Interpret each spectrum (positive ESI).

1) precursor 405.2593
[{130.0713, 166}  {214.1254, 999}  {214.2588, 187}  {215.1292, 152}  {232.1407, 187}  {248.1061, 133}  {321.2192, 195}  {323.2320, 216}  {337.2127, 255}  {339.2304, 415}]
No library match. Candidate ion formulas, none certain: C19H37N2O7+ (score 0.13, explains 61%). RT 292 s.

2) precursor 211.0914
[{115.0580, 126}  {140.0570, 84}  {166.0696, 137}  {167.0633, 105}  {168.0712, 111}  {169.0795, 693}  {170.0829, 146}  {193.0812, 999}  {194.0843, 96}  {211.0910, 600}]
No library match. Candidate ion formulas, none certain: C10H15N2OS+ (score 0.50, explains 61%). Mass differences fit H2O to 193.0812, C2H2O to 169.0795, CH3NO to 166.0696. RT 295 s.

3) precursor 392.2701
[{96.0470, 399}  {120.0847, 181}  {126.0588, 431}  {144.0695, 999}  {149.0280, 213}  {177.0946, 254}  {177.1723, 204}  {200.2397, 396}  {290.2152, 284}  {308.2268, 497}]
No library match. Formula: undetermined. RT 302 s.

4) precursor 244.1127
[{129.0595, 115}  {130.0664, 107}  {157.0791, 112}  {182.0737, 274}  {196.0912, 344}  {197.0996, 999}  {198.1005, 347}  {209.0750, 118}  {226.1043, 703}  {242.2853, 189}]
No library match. Formula: undetermined. Mass differences fit H2O to 226.1043, H2O + NH3 to 209.0750. RT 305 s.

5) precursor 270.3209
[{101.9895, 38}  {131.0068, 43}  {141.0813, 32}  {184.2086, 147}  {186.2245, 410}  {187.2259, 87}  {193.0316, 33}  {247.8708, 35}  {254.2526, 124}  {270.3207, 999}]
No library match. Formula: undetermined. RT 321 s.

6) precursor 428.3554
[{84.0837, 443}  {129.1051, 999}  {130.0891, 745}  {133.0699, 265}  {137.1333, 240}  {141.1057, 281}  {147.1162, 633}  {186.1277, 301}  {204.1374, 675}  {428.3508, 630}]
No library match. Formula: undetermined. Low-mass fragments fit 137.1333 C10H17+. RT 343 s.

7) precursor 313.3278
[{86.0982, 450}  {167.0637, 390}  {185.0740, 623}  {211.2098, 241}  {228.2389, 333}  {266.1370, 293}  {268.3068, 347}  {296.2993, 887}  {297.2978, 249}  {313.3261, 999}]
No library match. Formula: undetermined. Mass differences fit NH3 to 296.2993, CH3NO to 268.3068. Low-mass fragments fit 86.0982 C5H12N+. RT 344 s.

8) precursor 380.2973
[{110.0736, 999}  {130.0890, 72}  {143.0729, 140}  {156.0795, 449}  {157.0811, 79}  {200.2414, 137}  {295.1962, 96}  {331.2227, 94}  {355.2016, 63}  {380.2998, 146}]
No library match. Candidate ion formulas, none certain: C26H38NO+ (score 0.35, explains 41%). RT 347 s.

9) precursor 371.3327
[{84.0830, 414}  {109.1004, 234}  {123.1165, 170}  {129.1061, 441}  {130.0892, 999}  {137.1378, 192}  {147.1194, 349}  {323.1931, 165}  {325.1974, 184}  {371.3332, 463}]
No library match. Formula: undetermined. RT 347 s.

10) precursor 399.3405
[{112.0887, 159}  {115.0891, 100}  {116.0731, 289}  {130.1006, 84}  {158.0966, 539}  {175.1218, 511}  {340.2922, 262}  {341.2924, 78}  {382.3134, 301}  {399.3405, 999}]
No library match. Candidate ion formulas, none certain: C26H43N2O+ (score 0.61, explains 56%); C23H47N2OS+ (score 0.25, explains 63%). The first would be C26H42N2O as [M+H]+. Assuming C26H43N2O+: peaks explained: 382.3134 C26H40NO+, 341.2924 C23H37N2+, 175.1218 C11H15N2+, 158.0966 C11H12N+. Mass differences fit NH3 to 382.3134. RT 353 s.

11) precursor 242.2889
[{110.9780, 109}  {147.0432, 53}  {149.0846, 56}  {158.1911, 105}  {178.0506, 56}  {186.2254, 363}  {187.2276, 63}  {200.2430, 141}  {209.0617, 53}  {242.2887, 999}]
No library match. Formula: undetermined. Mass differences fit C3H6 to 200.2430, C4H8 to 186.2254. RT 354 s.

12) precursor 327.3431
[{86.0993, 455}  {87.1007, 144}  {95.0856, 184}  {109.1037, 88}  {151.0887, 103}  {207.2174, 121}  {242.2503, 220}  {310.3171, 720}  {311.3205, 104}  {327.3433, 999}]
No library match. Formula: undetermined. Mass differences fit NH3 to 310.3171. RT 357 s.

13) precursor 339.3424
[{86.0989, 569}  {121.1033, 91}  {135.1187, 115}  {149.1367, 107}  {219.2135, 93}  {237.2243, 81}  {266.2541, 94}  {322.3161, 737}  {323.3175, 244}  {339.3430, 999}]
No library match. Formula: undetermined. Mass differences fit NH3 to 322.3161. Low-mass fragments fit 135.1187 C10H15+. RT 357 s.

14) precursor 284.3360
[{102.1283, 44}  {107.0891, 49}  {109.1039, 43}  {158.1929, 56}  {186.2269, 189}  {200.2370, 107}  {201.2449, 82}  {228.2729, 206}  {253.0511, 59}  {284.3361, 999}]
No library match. Formula: undetermined. Mass differences fit C4H8 to 228.2729. RT 360 s.

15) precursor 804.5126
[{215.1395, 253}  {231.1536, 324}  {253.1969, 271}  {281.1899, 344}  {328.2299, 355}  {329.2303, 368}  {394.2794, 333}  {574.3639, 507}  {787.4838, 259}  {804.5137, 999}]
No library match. Formula: undetermined. Mass differences fit NH3 to 787.4838. RT 365 s.

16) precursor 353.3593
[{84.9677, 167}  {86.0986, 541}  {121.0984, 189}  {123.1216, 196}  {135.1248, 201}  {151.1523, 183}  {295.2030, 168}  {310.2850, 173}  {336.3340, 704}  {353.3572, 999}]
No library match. Formula: undetermined. Mass differences fit NH3 to 336.3340. RT 371 s.

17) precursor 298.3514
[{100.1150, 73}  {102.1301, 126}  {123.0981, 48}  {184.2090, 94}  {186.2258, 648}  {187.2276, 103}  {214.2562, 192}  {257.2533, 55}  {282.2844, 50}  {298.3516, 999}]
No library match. Formula: undetermined. RT 372 s.

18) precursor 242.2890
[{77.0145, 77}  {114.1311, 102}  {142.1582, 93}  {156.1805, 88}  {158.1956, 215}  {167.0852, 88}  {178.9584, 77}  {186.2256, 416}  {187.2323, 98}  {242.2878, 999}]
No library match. Formula: undetermined. Mass differences fit C4H8 to 186.2256. RT 385 s.

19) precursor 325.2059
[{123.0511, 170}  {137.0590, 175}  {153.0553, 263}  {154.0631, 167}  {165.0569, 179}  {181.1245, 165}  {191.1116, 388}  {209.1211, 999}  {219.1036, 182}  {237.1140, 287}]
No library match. Formula: undetermined. RT 385 s.

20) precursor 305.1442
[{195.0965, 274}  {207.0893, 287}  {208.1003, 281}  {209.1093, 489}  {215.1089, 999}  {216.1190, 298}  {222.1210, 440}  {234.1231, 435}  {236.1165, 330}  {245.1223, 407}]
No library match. Formula: undetermined. Mass differences fit C2H4O2 to 245.1223. RT 391 s.

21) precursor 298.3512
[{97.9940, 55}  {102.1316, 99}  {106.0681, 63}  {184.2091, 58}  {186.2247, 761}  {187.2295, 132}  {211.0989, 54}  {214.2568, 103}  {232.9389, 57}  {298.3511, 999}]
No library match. Formula: undetermined. RT 414 s.

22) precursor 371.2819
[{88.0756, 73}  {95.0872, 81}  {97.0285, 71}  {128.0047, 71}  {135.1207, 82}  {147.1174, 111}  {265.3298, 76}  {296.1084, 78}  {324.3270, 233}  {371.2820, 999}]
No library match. Formula: undetermined. Low-mass fragments fit 95.0872 C7H11+, 88.0756 C4H10NO+. RT 428 s.

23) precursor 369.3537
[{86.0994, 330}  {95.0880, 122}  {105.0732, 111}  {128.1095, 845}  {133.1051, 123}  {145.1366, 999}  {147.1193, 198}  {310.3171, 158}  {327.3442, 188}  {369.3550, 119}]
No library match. Formula: undetermined. Mass differences fit C2H2O to 327.3442. RT 439 s.

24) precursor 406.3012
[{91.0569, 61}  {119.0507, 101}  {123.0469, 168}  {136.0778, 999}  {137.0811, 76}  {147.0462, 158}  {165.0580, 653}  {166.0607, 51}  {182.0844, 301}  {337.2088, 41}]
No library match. Candidate ion formulas, none certain: C21H44NO4S+ (score 0.10, explains 83%). RT 439 s.

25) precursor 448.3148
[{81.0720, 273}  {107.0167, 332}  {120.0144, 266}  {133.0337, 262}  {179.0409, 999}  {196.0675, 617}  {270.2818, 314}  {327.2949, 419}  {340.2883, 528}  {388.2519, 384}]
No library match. Formula: undetermined. RT 443 s.

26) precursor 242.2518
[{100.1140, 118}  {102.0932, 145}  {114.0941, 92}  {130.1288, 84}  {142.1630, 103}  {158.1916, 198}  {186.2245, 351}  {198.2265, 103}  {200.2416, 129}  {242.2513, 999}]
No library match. Formula: undetermined. Mass differences fit C2H2O to 200.2416. Low-mass fragments fit 158.1916 C10H24N+, 102.0932 C5H12NO+, 100.1140 C6H14N+. RT 449 s.

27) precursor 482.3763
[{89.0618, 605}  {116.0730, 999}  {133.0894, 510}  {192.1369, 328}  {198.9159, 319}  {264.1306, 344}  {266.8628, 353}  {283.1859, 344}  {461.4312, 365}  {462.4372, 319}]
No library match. Formula: undetermined. RT 460 s.

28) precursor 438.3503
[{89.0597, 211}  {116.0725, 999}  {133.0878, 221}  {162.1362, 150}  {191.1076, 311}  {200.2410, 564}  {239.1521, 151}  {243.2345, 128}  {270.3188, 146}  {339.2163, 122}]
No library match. Formula: undetermined. Low-mass fragments fit 116.0725 C5H10NO2+, 89.0597 C4H9O2+. RT 464 s.

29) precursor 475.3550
[{138.0548, 459} [C7H8NO2+]  {200.2392, 49} [C13H30N+]  {227.0706, 62} [C14H11O3+]  {238.1457, 47} [C13H20NO3+]  {251.1416, 55}  {302.1331, 47}  {378.3028, 545} [C23H40NO3+ loss of C5H7NO]  {379.3016, 113} [C27H39O+ loss of CH8N2O3]  {473.3149, 99}  {475.3569, 999} [C28H47N2O4+ precursor]]
Best ion formula, uncertain: C28H47N2O4+. Another ion of the same compound would help confirm this. Confidence 0.53. RT 478 s.

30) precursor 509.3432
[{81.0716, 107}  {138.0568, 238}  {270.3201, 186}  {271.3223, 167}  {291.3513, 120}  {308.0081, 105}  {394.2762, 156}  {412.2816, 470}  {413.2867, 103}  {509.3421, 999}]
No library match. Formula: undetermined. Low-mass fragments fit 81.0716 C6H9+. RT 481 s.

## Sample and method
Source given for the study: environmental samples
Instrument: maXis
Preparation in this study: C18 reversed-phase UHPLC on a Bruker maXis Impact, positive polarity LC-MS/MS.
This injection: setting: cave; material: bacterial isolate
Title: Cave Bacteria Metabolic Profiling
Repository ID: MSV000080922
